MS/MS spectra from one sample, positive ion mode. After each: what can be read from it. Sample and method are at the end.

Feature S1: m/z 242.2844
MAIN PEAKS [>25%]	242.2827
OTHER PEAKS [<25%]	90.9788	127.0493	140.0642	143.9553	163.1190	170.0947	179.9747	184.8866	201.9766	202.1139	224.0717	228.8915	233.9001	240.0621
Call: Tentative composition C16H36N+. RT 13.3 min.

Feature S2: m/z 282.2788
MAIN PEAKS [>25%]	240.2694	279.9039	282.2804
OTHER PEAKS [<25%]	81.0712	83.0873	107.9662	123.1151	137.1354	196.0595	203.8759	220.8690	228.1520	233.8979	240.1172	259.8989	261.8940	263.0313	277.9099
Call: Tentative composition C18H36NO+. May be an in-source fragment. RT 13.2 min.

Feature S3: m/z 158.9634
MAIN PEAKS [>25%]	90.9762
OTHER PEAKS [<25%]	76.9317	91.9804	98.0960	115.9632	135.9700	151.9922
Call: Reads as salt cluster ion (C2H2O4Na3+). A better scan would help confirm this. (p = 0.95). RT 13.1 min.

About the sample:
Organism or sample type: Citrus sinensis
Mass spectrometer: maXis 4G
Preparation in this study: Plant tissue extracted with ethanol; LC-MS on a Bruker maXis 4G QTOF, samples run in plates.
Sample: material: Budwood; hlb disease rating: 4; strain: Parson Brown; health: Sick; genotype: rootstock: Sour Orange
Study: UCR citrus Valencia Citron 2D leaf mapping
